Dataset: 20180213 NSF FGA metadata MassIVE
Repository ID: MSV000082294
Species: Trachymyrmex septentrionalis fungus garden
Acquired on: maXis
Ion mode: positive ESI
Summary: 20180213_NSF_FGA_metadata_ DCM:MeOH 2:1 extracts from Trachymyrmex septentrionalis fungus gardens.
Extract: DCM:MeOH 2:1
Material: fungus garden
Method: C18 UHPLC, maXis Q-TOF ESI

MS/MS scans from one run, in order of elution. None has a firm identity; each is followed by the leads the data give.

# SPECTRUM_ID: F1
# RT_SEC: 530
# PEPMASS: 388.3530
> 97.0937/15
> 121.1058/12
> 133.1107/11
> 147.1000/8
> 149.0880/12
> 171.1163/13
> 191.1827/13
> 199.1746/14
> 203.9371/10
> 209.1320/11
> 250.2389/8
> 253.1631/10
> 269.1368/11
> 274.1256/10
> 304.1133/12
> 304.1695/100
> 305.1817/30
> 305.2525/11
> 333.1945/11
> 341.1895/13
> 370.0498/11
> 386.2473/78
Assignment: Tentative composition C26H46NO+. A better scan would help confirm this. Some main peaks are unassigned, so the spectrum may be mixed.

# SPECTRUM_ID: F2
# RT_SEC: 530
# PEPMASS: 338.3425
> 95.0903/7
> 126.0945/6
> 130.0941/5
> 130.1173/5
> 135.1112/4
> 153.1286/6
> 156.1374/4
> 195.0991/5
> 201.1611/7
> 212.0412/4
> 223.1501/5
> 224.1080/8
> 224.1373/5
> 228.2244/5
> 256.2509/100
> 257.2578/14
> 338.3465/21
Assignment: Tentative composition C22H44NO+. A better scan would help confirm this. Some main peaks are unassigned, so the spectrum may be mixed.

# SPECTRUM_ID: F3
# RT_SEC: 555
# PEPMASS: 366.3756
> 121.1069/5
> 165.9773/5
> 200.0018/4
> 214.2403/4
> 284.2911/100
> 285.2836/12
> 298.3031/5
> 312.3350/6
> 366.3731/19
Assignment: The ion is C24H48NO+. A better scan would help confirm this. Some main peaks are unassigned, so the spectrum may be mixed.

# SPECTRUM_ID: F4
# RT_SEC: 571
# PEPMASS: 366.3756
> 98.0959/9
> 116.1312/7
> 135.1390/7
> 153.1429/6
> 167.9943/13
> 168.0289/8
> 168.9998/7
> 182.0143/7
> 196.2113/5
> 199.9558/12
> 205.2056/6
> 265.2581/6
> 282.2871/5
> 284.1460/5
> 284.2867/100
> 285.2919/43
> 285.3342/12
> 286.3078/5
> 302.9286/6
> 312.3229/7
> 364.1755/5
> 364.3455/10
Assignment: Tentative composition C24H48NO+. A better scan would help confirm this. Some main peaks are unassigned, so the spectrum may be mixed.

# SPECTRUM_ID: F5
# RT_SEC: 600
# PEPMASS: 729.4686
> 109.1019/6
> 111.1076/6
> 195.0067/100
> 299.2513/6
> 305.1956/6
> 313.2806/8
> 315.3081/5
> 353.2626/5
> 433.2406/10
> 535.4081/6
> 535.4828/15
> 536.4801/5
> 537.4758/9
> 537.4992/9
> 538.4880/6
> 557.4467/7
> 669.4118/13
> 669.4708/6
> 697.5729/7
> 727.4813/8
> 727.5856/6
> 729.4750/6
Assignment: Ion C37H71NaO10P+, likely [M+Na]+ of C37H71O10P; structure open. Class: Glycerophospholipids.
Candidates for C37H71O10P [M+Na]+, with the chance of each: CCCCCCCCCCCCCCCC(=O)OCC(COP(=O)(O)OCC(O)CO)OC(=O)CCCCCCCC1CC1CCCC (0.04); not listed (0.96)
Peak formulas, by exact mass: 109.1019 C8H13+; 305.1956 C15H29O6+; 537.4992 C36H66NaO+; 669.4118 C34H63NaO9P+ (loss of C3H8O); 669.4708 C34H70O10P+ (loss of C3HNa)

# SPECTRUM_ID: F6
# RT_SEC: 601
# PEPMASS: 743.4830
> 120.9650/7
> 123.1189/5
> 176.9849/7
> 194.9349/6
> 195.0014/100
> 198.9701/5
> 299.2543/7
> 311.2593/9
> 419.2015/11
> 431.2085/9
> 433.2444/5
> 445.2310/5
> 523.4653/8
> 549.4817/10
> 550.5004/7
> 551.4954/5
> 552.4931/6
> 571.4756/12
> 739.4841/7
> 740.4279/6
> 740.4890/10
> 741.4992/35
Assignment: Tentative composition C38H73NaO10P+.
Peak formulas, by exact mass: 195.0014 C3H9NaO6P+; 311.2593 C19H35O3+; 419.2015 C16H36O10P+; 571.4756 C37H63O4+

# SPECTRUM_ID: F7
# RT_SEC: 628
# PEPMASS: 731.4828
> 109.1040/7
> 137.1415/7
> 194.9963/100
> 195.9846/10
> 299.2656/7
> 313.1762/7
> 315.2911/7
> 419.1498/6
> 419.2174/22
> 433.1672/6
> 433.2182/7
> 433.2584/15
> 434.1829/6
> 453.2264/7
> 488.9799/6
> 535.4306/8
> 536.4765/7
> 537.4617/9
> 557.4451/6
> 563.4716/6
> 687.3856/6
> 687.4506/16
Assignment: Tentative composition C37H73NaO10P+.
Peak formulas, by exact mass: 315.2911 C19H39O3+; 433.2182 C17H38O10P+; 433.2584 C18H42O9P+; 453.2264 C20H38O9P+; 687.4506 C35H69NaO9P+ (loss of C2H4O)

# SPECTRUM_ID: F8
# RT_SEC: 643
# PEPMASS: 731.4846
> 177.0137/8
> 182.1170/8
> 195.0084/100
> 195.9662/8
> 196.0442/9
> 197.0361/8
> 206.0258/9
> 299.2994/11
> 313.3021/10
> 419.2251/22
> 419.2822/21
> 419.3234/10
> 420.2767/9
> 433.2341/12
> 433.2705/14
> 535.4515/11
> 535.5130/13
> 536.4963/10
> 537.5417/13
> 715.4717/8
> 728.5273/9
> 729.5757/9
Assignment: Tentative composition C37H73NaO10P+.

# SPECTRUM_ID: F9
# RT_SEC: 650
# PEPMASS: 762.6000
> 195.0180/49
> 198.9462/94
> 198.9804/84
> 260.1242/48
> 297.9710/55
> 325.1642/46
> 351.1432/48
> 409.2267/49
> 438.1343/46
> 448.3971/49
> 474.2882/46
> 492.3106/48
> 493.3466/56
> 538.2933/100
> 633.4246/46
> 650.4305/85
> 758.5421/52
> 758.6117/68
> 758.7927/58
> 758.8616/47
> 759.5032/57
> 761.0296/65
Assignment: Tentative composition C42H85NO8P+. Some main peaks are unassigned, so the spectrum may be mixed.

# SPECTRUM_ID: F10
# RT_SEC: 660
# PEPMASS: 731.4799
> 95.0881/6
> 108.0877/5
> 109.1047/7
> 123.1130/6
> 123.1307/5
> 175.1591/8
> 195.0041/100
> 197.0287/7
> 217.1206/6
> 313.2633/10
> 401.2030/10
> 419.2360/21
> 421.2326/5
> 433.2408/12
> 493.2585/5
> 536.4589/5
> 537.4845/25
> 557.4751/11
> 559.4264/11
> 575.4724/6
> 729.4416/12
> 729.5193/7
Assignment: Tentative composition C37H73NaO10P+.
Peak formulas, by exact mass: 419.2360 C17H40O9P+; 493.2585 C23H42O9P+; 557.4751 C33H65O6+; 559.4264 C35H60O3P+

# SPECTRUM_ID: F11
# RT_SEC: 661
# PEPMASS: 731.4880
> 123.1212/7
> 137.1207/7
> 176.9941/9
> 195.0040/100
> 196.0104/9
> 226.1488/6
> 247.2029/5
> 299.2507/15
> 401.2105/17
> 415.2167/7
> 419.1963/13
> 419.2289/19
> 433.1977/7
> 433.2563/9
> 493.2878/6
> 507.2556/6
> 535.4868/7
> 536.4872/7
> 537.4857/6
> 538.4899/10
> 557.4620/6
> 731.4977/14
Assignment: Tentative composition C37H73NaO10P+.
Peak formulas, by exact mass: 433.1977 C18H35NaO8P+; 433.2563 C18H42O9P+; 557.4620 C31H67NaO4P+

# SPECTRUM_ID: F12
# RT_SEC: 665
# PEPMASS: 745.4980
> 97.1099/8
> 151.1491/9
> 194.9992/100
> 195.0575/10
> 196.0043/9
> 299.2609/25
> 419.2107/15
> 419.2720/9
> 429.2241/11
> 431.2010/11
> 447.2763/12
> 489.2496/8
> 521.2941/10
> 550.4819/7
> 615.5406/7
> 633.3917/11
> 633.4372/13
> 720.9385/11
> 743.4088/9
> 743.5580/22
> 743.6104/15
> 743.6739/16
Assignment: The ion is C38H75NaO10P+. A better scan would help confirm this.

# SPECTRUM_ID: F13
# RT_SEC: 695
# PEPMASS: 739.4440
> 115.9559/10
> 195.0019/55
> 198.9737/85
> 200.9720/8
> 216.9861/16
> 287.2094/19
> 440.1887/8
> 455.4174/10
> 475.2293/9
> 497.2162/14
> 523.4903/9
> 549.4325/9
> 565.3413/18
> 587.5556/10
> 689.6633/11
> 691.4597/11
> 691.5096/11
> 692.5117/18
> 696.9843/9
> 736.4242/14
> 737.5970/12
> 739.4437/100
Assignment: Tentative composition C38H69NaO10P+. A better scan would help confirm this.

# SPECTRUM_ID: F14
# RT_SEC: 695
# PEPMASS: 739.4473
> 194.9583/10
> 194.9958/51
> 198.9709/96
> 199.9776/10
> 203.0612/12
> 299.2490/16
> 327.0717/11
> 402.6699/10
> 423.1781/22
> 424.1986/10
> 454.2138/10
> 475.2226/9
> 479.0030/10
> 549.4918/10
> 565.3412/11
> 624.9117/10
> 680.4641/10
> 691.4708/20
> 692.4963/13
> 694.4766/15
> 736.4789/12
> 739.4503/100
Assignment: Tentative composition C38H69NaO10P+. A better scan would help confirm this.

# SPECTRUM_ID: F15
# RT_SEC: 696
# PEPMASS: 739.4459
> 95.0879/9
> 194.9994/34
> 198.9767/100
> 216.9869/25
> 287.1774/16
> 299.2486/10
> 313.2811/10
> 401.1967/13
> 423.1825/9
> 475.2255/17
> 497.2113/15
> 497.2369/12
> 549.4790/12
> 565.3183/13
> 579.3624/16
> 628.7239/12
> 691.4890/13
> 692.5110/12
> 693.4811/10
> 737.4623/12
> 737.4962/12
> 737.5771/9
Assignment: Tentative composition C38H69NaO10P+.
Peak formulas, by exact mass: 198.9767 C5H5NaO5P+; 216.9869 C5H7NaO6P+

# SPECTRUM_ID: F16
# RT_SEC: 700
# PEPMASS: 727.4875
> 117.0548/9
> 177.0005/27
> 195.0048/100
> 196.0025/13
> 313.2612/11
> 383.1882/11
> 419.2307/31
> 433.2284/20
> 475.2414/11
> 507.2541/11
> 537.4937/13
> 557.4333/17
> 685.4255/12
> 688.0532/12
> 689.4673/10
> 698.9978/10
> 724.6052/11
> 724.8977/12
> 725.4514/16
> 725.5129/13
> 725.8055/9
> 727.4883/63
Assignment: Tentative composition C38H73NaO9P+.

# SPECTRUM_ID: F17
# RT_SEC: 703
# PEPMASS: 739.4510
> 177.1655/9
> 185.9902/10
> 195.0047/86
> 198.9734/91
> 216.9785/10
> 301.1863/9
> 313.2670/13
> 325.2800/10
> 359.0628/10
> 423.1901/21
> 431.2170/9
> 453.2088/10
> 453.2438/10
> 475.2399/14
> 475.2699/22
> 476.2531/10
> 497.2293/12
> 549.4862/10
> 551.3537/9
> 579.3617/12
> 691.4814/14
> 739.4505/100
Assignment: Tentative composition C38H69NaO10P+.

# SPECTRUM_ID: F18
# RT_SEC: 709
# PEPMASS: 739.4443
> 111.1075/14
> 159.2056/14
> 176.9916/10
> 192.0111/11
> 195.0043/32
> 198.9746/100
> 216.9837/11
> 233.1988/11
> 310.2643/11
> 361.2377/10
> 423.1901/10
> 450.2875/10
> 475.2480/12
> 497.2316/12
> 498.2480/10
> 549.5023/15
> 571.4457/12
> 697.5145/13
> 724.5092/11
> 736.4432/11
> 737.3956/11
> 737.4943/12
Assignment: Tentative composition C38H69NaO10P+.
Peak formulas, by exact mass: 176.9916 C3H7NaO5P+; 198.9746 C5H5NaO5P+; 361.2377 C22H33O4+; 423.1901 C20H33NaO6P+; 549.5023 C37H66NaO+

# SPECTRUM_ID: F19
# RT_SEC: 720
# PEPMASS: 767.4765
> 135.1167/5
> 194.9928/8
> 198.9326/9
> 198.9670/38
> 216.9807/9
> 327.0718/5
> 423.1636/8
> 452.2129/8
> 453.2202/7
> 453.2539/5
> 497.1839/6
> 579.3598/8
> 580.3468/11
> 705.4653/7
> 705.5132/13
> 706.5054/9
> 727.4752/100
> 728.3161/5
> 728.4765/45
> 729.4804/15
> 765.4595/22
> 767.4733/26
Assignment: Tentative composition C40H73NaO10P+. A better scan would help confirm this. Some main peaks are unassigned, so the spectrum may be mixed.

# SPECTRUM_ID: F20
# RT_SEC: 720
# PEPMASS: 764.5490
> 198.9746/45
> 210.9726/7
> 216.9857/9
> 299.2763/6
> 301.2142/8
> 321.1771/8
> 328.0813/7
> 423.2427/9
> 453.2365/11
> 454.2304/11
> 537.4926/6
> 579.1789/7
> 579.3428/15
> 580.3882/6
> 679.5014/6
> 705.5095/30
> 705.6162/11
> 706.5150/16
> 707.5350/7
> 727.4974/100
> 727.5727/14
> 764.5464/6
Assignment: Tentative composition C40H79NO10P+. Another ion of the same compound would help confirm this. Some main peaks are unassigned, so the spectrum may be mixed.

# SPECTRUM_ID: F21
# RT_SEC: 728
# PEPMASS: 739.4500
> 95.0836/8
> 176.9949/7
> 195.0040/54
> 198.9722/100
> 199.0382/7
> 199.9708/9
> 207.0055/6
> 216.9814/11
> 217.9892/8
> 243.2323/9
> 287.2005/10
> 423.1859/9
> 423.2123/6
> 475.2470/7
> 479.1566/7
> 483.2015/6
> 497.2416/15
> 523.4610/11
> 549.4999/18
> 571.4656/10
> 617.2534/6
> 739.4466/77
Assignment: Tentative composition C38H69NaO10P+.

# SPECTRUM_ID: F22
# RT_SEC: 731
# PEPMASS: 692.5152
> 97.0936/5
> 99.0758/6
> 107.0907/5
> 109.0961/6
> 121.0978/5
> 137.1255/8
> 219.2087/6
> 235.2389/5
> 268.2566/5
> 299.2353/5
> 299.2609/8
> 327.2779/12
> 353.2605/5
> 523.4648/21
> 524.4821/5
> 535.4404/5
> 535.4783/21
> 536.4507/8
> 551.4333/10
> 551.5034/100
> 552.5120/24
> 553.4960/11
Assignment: A weak lead: PE 32:0, C37H74NO8P, [M+H]+. A better scan would help confirm this.
Peak formulas, by exact mass: 219.2087 C16H27+; 299.2353 C21H31O+; 524.4821 C36H62NO+; 551.5034 C35H67O4+
